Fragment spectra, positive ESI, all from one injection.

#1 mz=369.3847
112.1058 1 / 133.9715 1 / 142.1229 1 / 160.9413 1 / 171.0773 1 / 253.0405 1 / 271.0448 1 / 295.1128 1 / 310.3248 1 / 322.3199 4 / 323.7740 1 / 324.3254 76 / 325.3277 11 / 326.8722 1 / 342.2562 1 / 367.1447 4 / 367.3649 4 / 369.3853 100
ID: Ion C23H49N2O+, likely [M+H]+ of C23H48N2O; structure open. A better scan would help confirm this. Elutes at 448 s.
Peak assignments: 324.3254 C21H42NO+; 369.3853 C23H49N2O+ precursor
Structure candidates for C23H48N2O [M+H]+, most likely first: Stearamidopropyl dimethylamine, CCCCCCCCCCCCCCCCCC(=O)NCCCN(C)C 0.37; N-[3-(dimethylamino)propyl]-16-methylheptadecanamide, CC(C)CCCCCCCCCCCCCCC(=O)NCCCN(C)C 0.16; N-[1-(dimethylamino)propan-2-yl]octadecanamide, CCCCCCCCCCCCCCCCCC(=O)NC(C)CN(C)C 0.04; other 0.43

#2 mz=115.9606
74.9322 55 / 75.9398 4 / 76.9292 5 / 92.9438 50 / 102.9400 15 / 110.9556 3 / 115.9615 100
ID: Reads as inorganic or metal-containing ion. Elutes at 449 s.

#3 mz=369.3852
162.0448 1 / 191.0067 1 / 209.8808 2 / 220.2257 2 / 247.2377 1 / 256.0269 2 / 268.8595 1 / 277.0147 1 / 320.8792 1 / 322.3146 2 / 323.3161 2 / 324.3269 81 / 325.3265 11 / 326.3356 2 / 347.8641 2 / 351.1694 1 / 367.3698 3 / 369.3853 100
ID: [M+H]+ of C23H48N2O; probably Stearamidopropyl dimethylamine, CCCCCCCCCCCCCCCCCC(=O)NCCCN(C)C or a near isomer. Class: Fatty Acyls. A better scan would help confirm this. Elutes at 449 s.
Peak assignments: 324.3269 C21H42NO+; 369.3853 C23H49N2O+ precursor
Structure candidates for C23H48N2O [M+H]+, most likely first: Stearamidopropyl dimethylamine, CCCCCCCCCCCCCCCCCC(=O)NCCCN(C)C 0.76; other 0.24

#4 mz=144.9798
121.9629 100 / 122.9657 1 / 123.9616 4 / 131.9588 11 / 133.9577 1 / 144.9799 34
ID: Reads as inorganic or metal-containing ion. A better scan would help confirm this. Elutes at 449 s.

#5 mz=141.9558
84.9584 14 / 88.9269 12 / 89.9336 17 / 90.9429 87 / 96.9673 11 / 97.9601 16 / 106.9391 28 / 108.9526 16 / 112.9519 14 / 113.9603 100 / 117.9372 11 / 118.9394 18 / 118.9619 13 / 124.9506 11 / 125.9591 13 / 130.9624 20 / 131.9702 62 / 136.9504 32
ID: Reads as inorganic or metal-containing ion. Elutes at 452 s.

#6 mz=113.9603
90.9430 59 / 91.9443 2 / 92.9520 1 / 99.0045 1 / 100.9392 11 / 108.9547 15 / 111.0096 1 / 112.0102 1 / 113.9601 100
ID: Reads as inorganic or metal-containing ion. Elutes at 452 s.

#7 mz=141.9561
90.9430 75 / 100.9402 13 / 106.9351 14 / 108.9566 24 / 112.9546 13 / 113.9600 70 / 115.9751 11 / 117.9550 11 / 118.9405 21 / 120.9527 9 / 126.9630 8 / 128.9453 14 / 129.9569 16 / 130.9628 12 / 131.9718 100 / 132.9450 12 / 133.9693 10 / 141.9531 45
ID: Reads as inorganic or metal-containing ion. Elutes at 452 s.

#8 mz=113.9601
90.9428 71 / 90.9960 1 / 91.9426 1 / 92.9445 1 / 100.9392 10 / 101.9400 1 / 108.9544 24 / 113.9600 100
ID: Reads as inorganic or metal-containing ion. Elutes at 453 s.

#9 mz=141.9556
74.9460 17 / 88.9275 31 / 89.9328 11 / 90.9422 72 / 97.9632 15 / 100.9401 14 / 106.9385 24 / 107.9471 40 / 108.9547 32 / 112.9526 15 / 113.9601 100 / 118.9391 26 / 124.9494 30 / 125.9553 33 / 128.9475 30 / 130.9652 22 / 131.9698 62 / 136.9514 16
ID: Reads as inorganic or metal-containing ion. Elutes at 453 s.

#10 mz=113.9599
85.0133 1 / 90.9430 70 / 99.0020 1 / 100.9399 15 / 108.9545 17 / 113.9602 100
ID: Reads as inorganic or metal-containing ion. Elutes at 454 s.

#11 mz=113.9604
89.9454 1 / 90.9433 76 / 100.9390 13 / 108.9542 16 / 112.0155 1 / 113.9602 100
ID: Reads as inorganic or metal-containing ion. Elutes at 455 s.

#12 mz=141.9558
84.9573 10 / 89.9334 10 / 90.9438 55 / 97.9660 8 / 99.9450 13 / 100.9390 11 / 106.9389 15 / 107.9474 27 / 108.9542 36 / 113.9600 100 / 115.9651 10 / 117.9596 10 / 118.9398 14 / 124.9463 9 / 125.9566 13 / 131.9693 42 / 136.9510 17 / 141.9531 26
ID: Reads as inorganic or metal-containing ion. Elutes at 455 s.

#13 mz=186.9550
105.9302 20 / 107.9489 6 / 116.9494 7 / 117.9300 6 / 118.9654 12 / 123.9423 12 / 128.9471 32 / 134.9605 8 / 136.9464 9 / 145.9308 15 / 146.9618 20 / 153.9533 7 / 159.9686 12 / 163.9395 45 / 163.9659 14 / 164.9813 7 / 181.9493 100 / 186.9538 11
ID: Reads as inorganic or metal-containing ion. Elutes at 456 s.

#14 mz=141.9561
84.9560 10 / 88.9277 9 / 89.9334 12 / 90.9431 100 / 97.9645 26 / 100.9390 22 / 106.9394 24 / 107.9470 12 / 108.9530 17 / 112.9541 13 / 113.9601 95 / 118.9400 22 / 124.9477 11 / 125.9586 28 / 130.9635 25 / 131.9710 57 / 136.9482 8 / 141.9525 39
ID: Reads as inorganic or metal-containing ion. Elutes at 456 s.

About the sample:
Species: Homo sapiens
Acquired on: maXis
Run details: material: skin; clinical group: healthy
Study: DrugMetabolism
MassIVE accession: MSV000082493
